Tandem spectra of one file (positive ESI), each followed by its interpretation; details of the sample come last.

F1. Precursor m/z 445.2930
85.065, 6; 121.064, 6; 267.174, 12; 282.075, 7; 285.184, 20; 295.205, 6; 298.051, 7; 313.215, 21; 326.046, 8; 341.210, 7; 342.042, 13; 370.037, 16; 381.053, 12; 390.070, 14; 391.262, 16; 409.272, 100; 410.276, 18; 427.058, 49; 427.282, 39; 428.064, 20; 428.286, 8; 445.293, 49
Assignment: C27H41O5+; most likely C27H40O5 as [M+H]+. No structure assigned. RT 326 s.
Peak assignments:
- m/z 445.293 C27H41O5+ (precursor)
- m/z 427.282 C27H39O4+ (H2O lost)
- m/z 409.272 C27H37O3+ (2 H2O lost)
- m/z 391.262 C27H35O2+ (3 H2O lost)
- m/z 341.210 C22H29O3+
- m/z 313.215 C21H29O2+
- m/z 295.205 C21H27O+
- m/z 285.184 C19H25O2+
- m/z 267.174 C19H23O+
- m/z 121.064 C8H9O+
- m/z 85.065 C5H9O+

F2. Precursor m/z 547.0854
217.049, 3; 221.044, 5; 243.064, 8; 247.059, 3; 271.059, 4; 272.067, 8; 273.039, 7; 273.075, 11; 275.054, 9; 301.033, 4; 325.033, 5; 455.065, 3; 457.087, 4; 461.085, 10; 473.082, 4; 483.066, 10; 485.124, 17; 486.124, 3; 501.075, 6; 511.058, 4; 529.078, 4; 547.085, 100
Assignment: C28H19O12+; most likely C28H18O12 as [M+H]+. No structure assigned. RT 321 s.
Peak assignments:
- m/z 547.085 C28H19O12+ (precursor)
- m/z 461.085 C25H17O9+ (C3H2O3 lost)
- m/z 325.033 C17H9O7+
- m/z 301.033 C15H9O7+
- m/z 275.054 C14H11O6+
- m/z 273.039 C14H9O6+
- m/z 272.067 C15H12O5+•
- m/z 271.059 C15H11O5+
- m/z 247.059 C13H11O5+
- m/z 243.064 C14H11O4+
- m/z 221.044 C11H9O5+
- m/z 217.049 C12H9O4+

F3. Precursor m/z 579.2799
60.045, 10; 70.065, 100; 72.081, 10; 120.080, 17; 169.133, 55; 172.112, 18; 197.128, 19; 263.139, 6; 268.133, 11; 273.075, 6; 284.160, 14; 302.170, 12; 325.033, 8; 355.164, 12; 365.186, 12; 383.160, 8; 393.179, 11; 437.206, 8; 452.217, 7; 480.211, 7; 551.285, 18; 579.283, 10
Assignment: C31H39N4O7+; most likely C31H38N4O7 as [M+H]+. No structure assigned. RT 319 s.
Peak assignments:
- m/z 579.283 C31H39N4O7+ (precursor)
- m/z 551.285 C30H39N4O6+ (CO lost)
- m/z 480.211 C26H30N3O6+ (C5H9NO lost)
- m/z 452.217 C25H30N3O5+
- m/z 437.206 C25H29N2O5+
- m/z 393.179 C23H25N2O4+
- m/z 383.160 C21H23N2O5+
- m/z 365.186 C22H25N2O3+
- m/z 355.164 C20H23N2O4+
- m/z 325.033 C17H9O7+
- m/z 302.170 C13H24N3O5+
- m/z 284.160 C13H22N3O4+
- m/z 273.075 C15H13O5+
- m/z 268.133 C17H18NO2+
- m/z 263.139 C14H19N2O3+
- m/z 197.128 C10H17N2O2+
- m/z 172.112 C12H14N+
- m/z 169.133 C9H17N2O+
- m/z 120.080 C8H10N+
- m/z 72.081 C4H10N+
- m/z 70.065 C4H8N+
- m/z 60.045 C2H6NO+

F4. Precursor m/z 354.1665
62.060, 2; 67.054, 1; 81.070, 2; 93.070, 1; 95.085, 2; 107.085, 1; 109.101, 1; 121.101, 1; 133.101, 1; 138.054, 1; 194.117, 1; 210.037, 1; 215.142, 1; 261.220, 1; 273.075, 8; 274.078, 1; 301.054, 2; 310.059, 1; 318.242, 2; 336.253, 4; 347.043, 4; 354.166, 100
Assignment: Tentative composition C19H25NNaO4+. RT 325 s.

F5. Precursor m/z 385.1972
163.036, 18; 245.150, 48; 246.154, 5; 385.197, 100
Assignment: C21H30NaO5+; most likely C21H30O5 as [M+Na]+. No structure assigned. RT 324 s.
Peak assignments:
- m/z 385.197 C21H30NaO5+ (precursor)
- m/z 245.150 C14H22NaO2+
- m/z 163.036 C7H8NaO3+
Chance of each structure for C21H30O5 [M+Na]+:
- Talarolutin A, CC1CC(=O)C2=C(O1)OC1(C)CCC3C(C)(C)C(O)CC(=O)C3(C)C1C2 (0.06)
- CC1CC(=O)C2=C(O1)OC1(C)CCC3(O)C(C)(C)CCC(=O)C3(C)C1C2 (0.04)
- something else (0.90)

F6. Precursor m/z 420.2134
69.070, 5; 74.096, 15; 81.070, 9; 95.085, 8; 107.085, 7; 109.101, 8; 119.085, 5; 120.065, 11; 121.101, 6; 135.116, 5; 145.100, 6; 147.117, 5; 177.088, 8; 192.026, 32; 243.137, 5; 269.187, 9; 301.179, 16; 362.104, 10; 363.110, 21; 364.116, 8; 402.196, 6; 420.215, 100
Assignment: C24H31NNaO4+; most likely C24H31NO4 as [M+Na]+. No structure assigned. RT 321 s.
Peak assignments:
- m/z 420.215 C24H31NNaO4+ (precursor)
- m/z 301.179 C19H25O3+
- m/z 269.187 C17H26NaO+
- m/z 243.137 C16H19O2+
- m/z 192.026 C7H7NNaO4+
- m/z 177.088 C9H14NaO2+
- m/z 147.117 C11H15+
- m/z 145.100 C11H13+
- m/z 135.116 C10H15+
- m/z 121.101 C9H13+
- m/z 120.065 C4H10NO3+
- m/z 119.085 C9H11+
- m/z 109.101 C8H13+
- m/z 107.085 C8H11+
- m/z 95.085 C7H11+
- m/z 81.070 C6H9+
- m/z 74.096 C4H12N+
- m/z 69.070 C5H9+

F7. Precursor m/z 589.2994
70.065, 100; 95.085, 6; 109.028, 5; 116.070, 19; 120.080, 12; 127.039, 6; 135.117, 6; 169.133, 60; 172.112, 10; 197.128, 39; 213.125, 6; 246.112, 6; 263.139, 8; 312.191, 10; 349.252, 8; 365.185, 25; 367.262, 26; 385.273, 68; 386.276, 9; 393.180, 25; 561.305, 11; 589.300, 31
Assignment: C33H41N4O6+; most likely C33H40N4O6 as [M+H]+. No structure assigned. Likely class: Peptidomimetics. A better scan would help confirm this. RT 322 s.
Peak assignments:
- m/z 589.300 C33H41N4O6+ (precursor)
- m/z 561.305 C32H41N4O5+ (CO lost)
- m/z 393.180 C23H25N2O4+
- m/z 385.273 C25H37O3+
- m/z 367.262 C25H35O2+
- m/z 365.185 C22H25N2O3+
- m/z 349.252 C25H33O+
- m/z 312.191 C15H26N3O4+
- m/z 263.139 C14H19N2O3+
- m/z 246.112 C14H16NO3+
- m/z 197.128 C10H17N2O2+
- m/z 172.112 C12H14N+
- m/z 169.133 C9H17N2O+
- m/z 135.117 C10H15+
- m/z 127.039 C6H7O3+
- m/z 120.080 C8H10N+
- m/z 116.070 C5H10NO2+
- m/z 109.028 C6H5O2+
- m/z 95.085 C7H11+
- m/z 70.065 C4H8N+
Chance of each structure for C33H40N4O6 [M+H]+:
- CC(C)C1NC(=O)C2CCCN2C(=O)C(Cc2ccccc2)NC(=O)C(Cc2ccccc2)OC(=O)C2CCCN2C1=O (in silico) (0.17)
- something else (0.83)

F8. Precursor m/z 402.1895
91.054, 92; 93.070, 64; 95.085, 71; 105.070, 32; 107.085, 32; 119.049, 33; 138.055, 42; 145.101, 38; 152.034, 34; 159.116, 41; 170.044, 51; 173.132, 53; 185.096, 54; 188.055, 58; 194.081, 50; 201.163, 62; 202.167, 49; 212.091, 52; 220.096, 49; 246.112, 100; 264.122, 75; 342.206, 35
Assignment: Tentative composition C22H28NO6+. RT 326 s.
Peak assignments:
- m/z 264.122 C14H18NO4+
- m/z 246.112 C14H16NO3+
- m/z 220.096 C12H14NO3+
- m/z 212.091 C10H14NO4+
- m/z 201.163 C15H21+
- m/z 194.081 C10H12NO3+
- m/z 188.055 C7H10NO5+
- m/z 185.096 C13H13O+
- m/z 173.132 C13H17+
- m/z 170.044 C7H8NO4+
- m/z 159.116 C12H15+
- m/z 152.034 C7H6NO3+
- m/z 145.101 C11H13+
- m/z 138.055 C7H8NO2+
- m/z 119.049 C8H7O+
- m/z 107.085 C8H11+
- m/z 105.070 C8H9+
- m/z 95.085 C7H11+
- m/z 93.070 C7H9+
- m/z 91.054 C7H7+
Chance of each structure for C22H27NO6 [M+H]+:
- Tirandalydigin, CC(C=CC(O)=C1C(=O)CNC1=O)=CC(C)C1OC2(C)OC(C=CC23CO3)C1C (0.19)
- something else (0.81)

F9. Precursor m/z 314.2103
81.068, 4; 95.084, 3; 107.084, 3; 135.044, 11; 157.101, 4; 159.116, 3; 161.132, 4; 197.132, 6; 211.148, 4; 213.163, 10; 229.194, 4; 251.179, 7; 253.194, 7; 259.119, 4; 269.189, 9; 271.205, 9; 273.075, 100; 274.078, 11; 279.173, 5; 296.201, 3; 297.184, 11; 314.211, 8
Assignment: Tentative composition C20H28NO2+. Much of the strong signal is not assigned to this ion. RT 325 s.

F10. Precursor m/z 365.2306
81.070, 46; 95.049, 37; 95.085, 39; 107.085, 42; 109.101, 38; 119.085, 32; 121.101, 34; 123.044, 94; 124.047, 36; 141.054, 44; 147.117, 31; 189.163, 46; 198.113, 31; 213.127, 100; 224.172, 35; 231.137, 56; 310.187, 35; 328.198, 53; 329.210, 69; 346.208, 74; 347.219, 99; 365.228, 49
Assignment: C21H33O5+; most likely C21H32O5 as [M+H]+. No structure assigned. RT 322 s.
Peak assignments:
- m/z 365.228 C21H33O5+ (precursor)
- m/z 329.210 C21H29O3+ (2 H2O lost)
- m/z 231.137 C15H19O2+
- m/z 189.163 C14H21+
- m/z 147.117 C11H15+
- m/z 141.054 C7H9O3+
- m/z 123.044 C7H7O2+
- m/z 121.101 C9H13+
- m/z 119.085 C9H11+
- m/z 109.101 C8H13+
- m/z 107.085 C8H11+
- m/z 95.085 C7H11+
- m/z 95.049 C6H7O+
- m/z 81.070 C6H9+

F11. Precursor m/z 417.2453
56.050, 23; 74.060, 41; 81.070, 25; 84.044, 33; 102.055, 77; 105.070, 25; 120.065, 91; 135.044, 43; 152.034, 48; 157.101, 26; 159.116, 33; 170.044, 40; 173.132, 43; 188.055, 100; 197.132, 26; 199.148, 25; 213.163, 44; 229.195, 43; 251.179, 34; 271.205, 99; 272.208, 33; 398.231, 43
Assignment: C24H34NO5+; most likely C24H33NO5 as [M+H]+. No structure assigned. The selected precursor is its M+1 isotope peak. RT 321 s.

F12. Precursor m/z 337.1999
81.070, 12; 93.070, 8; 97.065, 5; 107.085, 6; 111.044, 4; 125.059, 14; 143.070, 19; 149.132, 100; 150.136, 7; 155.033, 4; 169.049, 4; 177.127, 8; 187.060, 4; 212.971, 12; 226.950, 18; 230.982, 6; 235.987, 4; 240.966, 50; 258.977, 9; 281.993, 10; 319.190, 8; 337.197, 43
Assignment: C19H29O5+; most likely C19H28O5 as [M+H]+. No structure assigned. RT 328 s.
Peak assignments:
- m/z 337.197 C19H29O5+ (precursor)
- m/z 319.190 C19H27O4+ (H2O lost)
- m/z 177.127 C12H17O+
- m/z 149.132 C11H17+
- m/z 143.070 C7H11O3+
- m/z 125.059 C7H9O2+
- m/z 107.085 C8H11+
- m/z 97.065 C6H9O+
- m/z 93.070 C7H9+
- m/z 81.070 C6H9+

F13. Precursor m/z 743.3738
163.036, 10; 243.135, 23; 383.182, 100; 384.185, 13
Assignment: Tentative composition C42H56NaO10+. Likely class: Naphthopyrans. RT 320 s.
Peak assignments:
- m/z 383.182 C21H28NaO5+
- m/z 243.135 C14H20NaO2+
- m/z 163.036 C7H8NaO3+

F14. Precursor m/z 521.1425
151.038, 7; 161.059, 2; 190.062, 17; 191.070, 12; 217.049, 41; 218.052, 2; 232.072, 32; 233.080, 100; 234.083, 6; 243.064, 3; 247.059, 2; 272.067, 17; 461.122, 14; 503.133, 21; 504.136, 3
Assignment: C28H25O10+; most likely C28H24O10 as [M+H]+. No structure assigned. RT 327 s.
Peak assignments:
- m/z 503.133 C28H23O9+ (H2O lost)
- m/z 461.122 C26H21O8+ (C2H4O2 lost)
- m/z 272.067 C15H12O5+•
- m/z 233.080 C13H13O4+
- m/z 232.072 C13H12O4+•
- m/z 217.049 C12H9O4+
- m/z 191.070 C11H11O3+
- m/z 190.062 C11H10O3+•
- m/z 151.038 C8H7O3+

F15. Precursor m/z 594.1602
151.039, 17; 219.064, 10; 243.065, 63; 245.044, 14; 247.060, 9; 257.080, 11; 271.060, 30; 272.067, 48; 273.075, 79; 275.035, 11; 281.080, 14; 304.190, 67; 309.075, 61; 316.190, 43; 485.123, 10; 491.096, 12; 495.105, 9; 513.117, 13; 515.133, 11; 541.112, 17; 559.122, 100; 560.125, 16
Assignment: C30H28NO12+; most likely C30H24O12 as [M+NH4]+. No structure assigned. RT 320 s.
Peak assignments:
- m/z 559.122 C30H23O11+ (H2O + NH3 lost)
- m/z 541.112 C30H21O10+ (2 H2O + NH3 lost)
- m/z 515.133 C29H23O9+ (CH5NO3 lost)
- m/z 513.117 C29H21O9+ (CH7NO3 lost)
- m/z 495.105 C29H19O8+ (CH9NO4 lost)
- m/z 491.096 C26H19O10+
- m/z 485.123 C28H21O8+
- m/z 309.075 C18H13O5+
- m/z 281.080 C17H13O4+
- m/z 273.075 C15H13O5+
- m/z 272.067 C15H12O5+•
- m/z 271.060 C15H11O5+
- m/z 257.080 C15H13O4+
- m/z 247.060 C13H11O5+
- m/z 245.044 C13H9O5+
- m/z 243.065 C14H11O4+
- m/z 219.064 C12H11O4+
- m/z 151.039 C8H7O3+

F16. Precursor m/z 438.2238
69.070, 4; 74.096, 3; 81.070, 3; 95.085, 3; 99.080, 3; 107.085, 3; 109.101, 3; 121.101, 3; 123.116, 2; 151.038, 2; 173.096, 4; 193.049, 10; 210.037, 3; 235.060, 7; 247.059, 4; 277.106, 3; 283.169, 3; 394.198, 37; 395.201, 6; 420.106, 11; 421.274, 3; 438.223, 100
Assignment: C24H33NNaO5+; most likely C24H33NO5 as [M+Na]+. No structure assigned. A better scan would help confirm this. RT 323 s.
Peak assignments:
- m/z 438.223 C24H33NNaO5+ (precursor)
- m/z 394.198 C22H29NNaO4+ (C2H4O lost)
- m/z 283.169 C19H23O2+
- m/z 277.106 C15H17O5+
- m/z 247.059 C13H11O5+
- m/z 235.060 C12H11O5+
- m/z 210.037 C7H9NNaO5+
- m/z 193.049 C10H9O4+
- m/z 173.096 C12H13O+
- m/z 151.038 C8H7O3+
- m/z 123.116 C9H15+
- m/z 121.101 C9H13+
- m/z 109.101 C8H13+
- m/z 107.085 C8H11+
- m/z 99.080 C6H11O+
- m/z 95.085 C7H11+
- m/z 81.070 C6H9+
- m/z 74.096 C4H12N+
- m/z 69.070 C5H9+

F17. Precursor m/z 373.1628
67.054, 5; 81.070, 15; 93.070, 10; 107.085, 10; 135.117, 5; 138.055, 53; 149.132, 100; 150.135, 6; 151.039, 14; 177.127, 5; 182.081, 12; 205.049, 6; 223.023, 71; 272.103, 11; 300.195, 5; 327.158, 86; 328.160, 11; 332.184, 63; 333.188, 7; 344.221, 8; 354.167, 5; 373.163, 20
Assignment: Tentative composition C21H25O6+. A better scan would help confirm this. RT 325 s.
Peak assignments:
- m/z 373.163 C21H25O6+ (precursor)
- m/z 327.158 C20H23O4+ (CH2O2 lost)
- m/z 272.103 C16H16O4+•
- m/z 223.023 C10H7O6+
- m/z 205.049 C11H9O4+
- m/z 177.127 C12H17O+
- m/z 151.039 C8H7O3+
- m/z 149.132 C11H17+
- m/z 135.117 C10H15+
- m/z 107.085 C8H11+
- m/z 93.070 C7H9+
- m/z 81.070 C6H9+
- m/z 67.054 C5H7+

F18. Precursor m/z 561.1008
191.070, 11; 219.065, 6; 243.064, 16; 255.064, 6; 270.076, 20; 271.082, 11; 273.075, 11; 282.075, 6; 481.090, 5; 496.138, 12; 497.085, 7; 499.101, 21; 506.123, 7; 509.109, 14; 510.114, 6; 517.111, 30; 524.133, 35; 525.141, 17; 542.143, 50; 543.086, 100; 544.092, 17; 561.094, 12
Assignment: C29H21O12+; most likely C29H20O12 as [M+H]+. No structure assigned. RT 318 s.

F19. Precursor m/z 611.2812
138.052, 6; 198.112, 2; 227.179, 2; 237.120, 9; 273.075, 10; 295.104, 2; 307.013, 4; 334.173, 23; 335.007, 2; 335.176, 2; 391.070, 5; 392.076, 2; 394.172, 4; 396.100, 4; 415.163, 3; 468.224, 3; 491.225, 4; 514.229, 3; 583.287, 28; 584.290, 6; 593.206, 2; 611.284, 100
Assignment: Neutral losses: CO to 583.287. RT 320 s.

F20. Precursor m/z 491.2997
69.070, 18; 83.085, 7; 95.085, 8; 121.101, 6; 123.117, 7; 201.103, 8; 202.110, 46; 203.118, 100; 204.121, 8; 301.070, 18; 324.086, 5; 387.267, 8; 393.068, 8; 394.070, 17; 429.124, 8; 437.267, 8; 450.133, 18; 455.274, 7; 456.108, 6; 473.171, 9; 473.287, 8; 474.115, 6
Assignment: Ion formula C28H43O7+; adduct and structure open. A better scan would help confirm this. Much of the strong signal is not assigned to this ion. RT 322 s.

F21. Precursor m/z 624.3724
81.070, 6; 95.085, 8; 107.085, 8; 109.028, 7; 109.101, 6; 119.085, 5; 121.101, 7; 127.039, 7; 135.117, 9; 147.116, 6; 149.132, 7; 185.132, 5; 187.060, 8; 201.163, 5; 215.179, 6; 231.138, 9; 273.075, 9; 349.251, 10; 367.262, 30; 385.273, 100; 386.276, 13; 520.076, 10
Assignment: Candidate ion formulas, none certain: C33H54NO10+ (85% of fragment height). Top candidate: [M+NH4]+ of C33H50O10. If C33H54NO10+: assigned ions: 385.273 C25H37O3+, 367.262 C25H35O2+, 273.075 C15H13O5+, 231.138 C15H19O2+, 215.179 C16H23+, 201.163 C15H21+, 187.060 C8H11O5+, 185.132 C14H17+, 149.132 C11H17+, 147.116 C11H15+, 135.117 C10H15+, 127.039 C6H7O3+, 121.101 C9H13+, 119.085 C9H11+, 109.101 C8H13+, 109.028 C6H5O2+, 107.085 C8H11+, 95.085 C7H11+, 81.070 C6H9+. RT 319 s.

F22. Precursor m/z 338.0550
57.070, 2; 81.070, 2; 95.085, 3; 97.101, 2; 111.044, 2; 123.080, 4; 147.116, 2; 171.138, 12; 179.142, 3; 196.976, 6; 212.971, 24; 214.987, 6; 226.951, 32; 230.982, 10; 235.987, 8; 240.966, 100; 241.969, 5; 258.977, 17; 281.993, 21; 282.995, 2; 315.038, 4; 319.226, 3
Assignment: Reads as inorganic or metal-containing ion. RT 322 s.

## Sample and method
Sample origin: Alternaria
Instrument: Q Exactive
Study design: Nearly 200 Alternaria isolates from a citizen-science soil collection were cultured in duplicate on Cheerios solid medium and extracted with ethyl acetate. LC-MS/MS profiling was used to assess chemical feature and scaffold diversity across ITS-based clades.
This injection: method: C18 reverse phase, positive ESI, Q Exactive; extract: ethyl acetate; material: fungal culture extract; time: 3 weeks
Project: Chemical and Genetic Fungal Diversity
MassIVE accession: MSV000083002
